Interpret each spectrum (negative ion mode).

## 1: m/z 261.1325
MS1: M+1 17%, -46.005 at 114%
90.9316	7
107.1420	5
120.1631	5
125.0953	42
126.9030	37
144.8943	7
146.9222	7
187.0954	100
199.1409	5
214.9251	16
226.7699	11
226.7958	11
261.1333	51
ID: Ion formula probably C12H21O6-. A better scan would help confirm this. Retention time: 23.9 min. Energy setting: 25.
Fragment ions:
- m/z 261.1333 C12H21O6- precursor
- m/z 187.0954 C9H15O4- loss of C3H6O2
- m/z 125.0953 C8H13O-

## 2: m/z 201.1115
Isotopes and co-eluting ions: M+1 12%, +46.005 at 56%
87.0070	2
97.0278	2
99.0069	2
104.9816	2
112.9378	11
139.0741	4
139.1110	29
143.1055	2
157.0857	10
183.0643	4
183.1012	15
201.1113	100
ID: Ion formula probably C10H17O4-. Retention time: 23.9 min. Energy setting: 25.
Fragment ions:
- m/z 201.1113 C10H17O4- precursor
- m/z 183.1012 C10H15O3- loss of H2O
- m/z 157.0857 C8H13O3- loss of C2H4O
- m/z 139.1110 C9H15O- loss of CH2O3
- m/z 97.0278 C5H5O2-

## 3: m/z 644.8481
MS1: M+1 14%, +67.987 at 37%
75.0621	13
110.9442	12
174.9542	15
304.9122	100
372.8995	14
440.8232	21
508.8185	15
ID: Likely inorganic or metal-containing ion. Retention time: 24.0 min. Energy setting: 25.

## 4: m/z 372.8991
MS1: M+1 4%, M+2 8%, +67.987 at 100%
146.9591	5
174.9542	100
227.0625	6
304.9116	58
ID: Likely inorganic or metal-containing ion. Retention time: 23.9 min. Energy setting: 25.

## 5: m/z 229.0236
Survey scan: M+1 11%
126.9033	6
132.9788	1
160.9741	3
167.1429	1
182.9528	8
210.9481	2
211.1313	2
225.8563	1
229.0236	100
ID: Likely inorganic or metal-containing ion. Retention time: 24.0 min. Energy setting: 25.

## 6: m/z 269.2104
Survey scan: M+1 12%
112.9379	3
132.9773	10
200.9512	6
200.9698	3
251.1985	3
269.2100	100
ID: Ion formula probably C16H29O3-. A better scan would help confirm this. Retention time: 24.0 min. Energy setting: 25.

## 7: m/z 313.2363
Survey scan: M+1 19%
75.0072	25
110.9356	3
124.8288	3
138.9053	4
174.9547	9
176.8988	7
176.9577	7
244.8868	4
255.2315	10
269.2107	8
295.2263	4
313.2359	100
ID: Ion formula probably C18H33O4-. Retention time: 23.9 min. Energy setting: 25.
Fragment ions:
- m/z 313.2359 C18H33O4- precursor
- m/z 295.2263 C18H31O3- loss of H2O
- m/z 269.2107 C16H29O3- loss of C2H4O
- m/z 255.2315 C16H31O2- loss of C2H2O2
- m/z 75.0072 C2H3O3-

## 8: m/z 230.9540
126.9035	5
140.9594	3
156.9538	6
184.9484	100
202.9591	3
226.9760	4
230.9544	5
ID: Likely inorganic or metal-containing ion. Retention time: 23.9 min. Energy setting: 25.

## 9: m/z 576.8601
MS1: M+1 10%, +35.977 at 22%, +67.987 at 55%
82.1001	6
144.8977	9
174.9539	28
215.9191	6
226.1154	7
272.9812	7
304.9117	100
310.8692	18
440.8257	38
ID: Likely inorganic or metal-containing ion. Retention time: 23.9 min. Energy setting: 25.

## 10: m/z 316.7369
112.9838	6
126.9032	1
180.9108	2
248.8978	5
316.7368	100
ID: Likely inorganic or metal-containing ion. Retention time: 24.0 min. Energy setting: 25.

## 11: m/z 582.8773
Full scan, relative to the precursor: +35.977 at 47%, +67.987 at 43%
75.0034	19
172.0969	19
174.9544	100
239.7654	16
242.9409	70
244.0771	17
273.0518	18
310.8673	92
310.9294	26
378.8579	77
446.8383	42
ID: Likely inorganic or metal-containing ion. Retention time: 23.9 min. Energy setting: 25.

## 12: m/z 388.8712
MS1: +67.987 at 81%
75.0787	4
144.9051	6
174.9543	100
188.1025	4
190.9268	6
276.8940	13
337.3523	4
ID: Likely inorganic or metal-containing ion. Retention time: 23.9 min. Energy setting: 25.

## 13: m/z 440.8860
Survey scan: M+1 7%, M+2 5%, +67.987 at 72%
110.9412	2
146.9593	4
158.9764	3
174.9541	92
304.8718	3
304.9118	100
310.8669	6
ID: Likely inorganic or metal-containing ion. A better scan would help confirm this. Retention time: 23.9 min. Energy setting: 25.

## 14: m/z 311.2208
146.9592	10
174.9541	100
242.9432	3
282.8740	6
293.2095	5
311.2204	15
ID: Ion formula probably C18H31O4-. The call may need more than this one scan. Much of the strong signal is not assigned to this ion. The spectrum may be mixed. Retention time: 23.9 min. Energy setting: 25.

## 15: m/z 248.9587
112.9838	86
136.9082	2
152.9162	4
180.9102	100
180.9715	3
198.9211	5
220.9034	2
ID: Likely inorganic or metal-containing ion. The spectrum may be mixed. Retention time: 23.9 min. Energy setting: 25.

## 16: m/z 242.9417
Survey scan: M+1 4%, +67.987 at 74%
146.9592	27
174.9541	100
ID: Likely inorganic or metal-containing ion. A better scan would help confirm this. Retention time: 24.0 min. Energy setting: 25.

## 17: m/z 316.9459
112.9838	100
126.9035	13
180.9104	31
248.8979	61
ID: Likely inorganic or metal-containing ion. The spectrum may be mixed. Retention time: 23.9 min. Energy setting: 25.

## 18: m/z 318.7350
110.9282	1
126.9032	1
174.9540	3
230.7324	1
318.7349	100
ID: Likely inorganic or metal-containing ion. Retention time: 24.0 min. Energy setting: 25.

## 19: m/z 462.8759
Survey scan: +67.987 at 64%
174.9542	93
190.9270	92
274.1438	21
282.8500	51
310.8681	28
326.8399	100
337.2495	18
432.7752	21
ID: Likely inorganic or metal-containing ion. Retention time: 23.9 min. Energy setting: 25.

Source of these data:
Organism or sample type: Mus musculus
Mass spectrometer: Thermo Q Exactive Plus Orbitrap
Material: liver
Method: negative mode, reversed phase C18
Genotype: LBP overexpression knock-in (LBP KI/KI)
Time: 16 weeks
Treatment: high-fat diet
Sample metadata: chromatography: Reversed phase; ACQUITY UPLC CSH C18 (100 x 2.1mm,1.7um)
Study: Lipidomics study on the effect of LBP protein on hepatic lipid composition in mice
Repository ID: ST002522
